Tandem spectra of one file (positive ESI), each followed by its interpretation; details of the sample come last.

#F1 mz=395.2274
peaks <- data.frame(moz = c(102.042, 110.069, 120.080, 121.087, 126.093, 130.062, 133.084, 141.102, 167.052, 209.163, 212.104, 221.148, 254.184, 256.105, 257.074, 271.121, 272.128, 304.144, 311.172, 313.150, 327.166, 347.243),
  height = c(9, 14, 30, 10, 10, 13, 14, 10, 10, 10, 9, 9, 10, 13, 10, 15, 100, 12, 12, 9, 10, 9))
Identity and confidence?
Precursor loses C5H8 to 327.166. Small ions: 126.093 C7H12NO+, 121.087 C5H13O3+. No formula scored well. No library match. RT = 4.5 min

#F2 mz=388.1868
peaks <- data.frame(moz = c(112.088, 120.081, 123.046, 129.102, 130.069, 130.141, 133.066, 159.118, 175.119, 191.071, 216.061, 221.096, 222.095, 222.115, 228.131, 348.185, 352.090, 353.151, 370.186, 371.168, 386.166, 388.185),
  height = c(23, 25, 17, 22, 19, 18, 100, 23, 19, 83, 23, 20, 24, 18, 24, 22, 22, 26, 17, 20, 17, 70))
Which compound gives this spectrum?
Precursor loses H2O + NH3 to 353.151. Small ions: 159.118 C12H15+, 123.046 C7H7O2+, 120.081 C8H10N+. No formula scored well. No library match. RT = 4.6 min

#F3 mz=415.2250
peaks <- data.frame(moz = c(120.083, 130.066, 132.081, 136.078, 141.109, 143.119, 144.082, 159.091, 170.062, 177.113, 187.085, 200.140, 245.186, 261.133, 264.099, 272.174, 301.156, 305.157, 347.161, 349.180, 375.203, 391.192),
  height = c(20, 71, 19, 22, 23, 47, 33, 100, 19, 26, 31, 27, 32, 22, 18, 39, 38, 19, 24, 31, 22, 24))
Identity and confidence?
Precursor loses C5H8 to 347.161. Small ions: 144.082 C10H10N+, 143.119 C7H15N2O+, 132.081 C9H10N+, 130.066 C9H8N+. No formula scored well. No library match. RT = 4.5 min

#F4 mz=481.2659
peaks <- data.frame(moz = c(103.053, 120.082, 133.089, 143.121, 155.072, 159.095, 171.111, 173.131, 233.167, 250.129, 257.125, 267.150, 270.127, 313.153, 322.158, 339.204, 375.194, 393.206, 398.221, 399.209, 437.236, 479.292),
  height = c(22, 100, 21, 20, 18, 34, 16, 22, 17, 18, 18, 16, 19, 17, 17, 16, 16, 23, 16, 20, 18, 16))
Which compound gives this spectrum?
Small ions: 155.072 C8H11O3+, 120.082 C8H10N+. No formula scored well. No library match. RT = 4.8 min

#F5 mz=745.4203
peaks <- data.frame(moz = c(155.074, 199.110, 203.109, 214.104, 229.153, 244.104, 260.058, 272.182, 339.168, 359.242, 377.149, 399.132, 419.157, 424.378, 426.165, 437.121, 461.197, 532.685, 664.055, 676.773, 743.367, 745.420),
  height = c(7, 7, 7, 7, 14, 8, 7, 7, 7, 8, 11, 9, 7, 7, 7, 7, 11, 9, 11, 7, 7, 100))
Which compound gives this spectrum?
Tentative composition C32H66NaO17+. This scan alone may not settle the call. RT = 4.5 min

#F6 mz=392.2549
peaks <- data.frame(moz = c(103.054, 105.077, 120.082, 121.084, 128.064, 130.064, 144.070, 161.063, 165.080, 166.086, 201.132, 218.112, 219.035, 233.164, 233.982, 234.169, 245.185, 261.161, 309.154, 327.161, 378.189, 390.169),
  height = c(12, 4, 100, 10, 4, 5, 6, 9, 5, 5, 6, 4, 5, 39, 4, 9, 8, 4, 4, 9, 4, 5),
  ann = c("C8H7+", NA, "C8H10N+", NA, NA, NA, NA, NA, NA, "C9H12NO2+", NA, NA, NA, NA, NA, NA, NA, "C15H21N2O2+ (C6H13NO2 lost)", NA, NA, NA, NA))
Best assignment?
Likely formula C21H33N3O4 ([M+H]+, ion C21H34N3O4+). (p = 0.80). RT = 4.7 min.
Chance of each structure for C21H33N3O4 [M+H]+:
  0.10 Phe-Leu-Leu, CC(C)CC(NC(=O)C(CC(C)C)NC(=O)C(N)Cc1ccccc1)C(=O)O
  0.06 Phe-Ile-Ile, CCC(C)C(NC(=O)C(NC(=O)C(N)Cc1ccccc1)C(C)CC)C(=O)O
  0.06 Phe-Leu-Ile, CCC(C)C(NC(=O)C(CC(C)C)NC(=O)C(N)Cc1ccccc1)C(=O)O
  0.06 Phe-Ile-Leu, CCC(C)C(NC(=O)C(N)Cc1ccccc1)C(=O)NC(CC(C)C)C(=O)O
  0.05 CCCCCCC(=O)NC(Cc1ccccc1)C(=O)NC(CCCN)C(=O)O (in silico)
  0.67 none of these

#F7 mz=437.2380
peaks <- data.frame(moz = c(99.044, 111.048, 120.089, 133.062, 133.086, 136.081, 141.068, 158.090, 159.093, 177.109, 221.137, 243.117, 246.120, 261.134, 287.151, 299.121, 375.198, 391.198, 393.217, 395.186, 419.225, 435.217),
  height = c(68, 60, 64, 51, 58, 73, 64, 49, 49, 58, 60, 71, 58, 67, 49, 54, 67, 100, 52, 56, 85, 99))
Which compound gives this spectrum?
Tentative composition C18H38NaO10+. This scan alone may not settle the call. RT = 4.6 min

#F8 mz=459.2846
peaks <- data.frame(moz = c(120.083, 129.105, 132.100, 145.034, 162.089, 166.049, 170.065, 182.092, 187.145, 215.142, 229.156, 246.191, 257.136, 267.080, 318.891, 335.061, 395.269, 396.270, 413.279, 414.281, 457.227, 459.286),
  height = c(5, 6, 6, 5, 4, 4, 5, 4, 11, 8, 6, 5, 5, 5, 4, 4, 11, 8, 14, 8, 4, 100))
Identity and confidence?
Precursor loses CH2O2 to 413.279, CH2O2 + H2O to 395.269. No formula scored well. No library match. RT = 4.3 min

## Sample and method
Species: Homo sapiens
Instrument: maXis
Study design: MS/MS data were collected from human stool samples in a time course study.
Method: maXis instrument, MS/MS
Material: stool
Dataset: Human Stool Study from Human Stool
MassIVE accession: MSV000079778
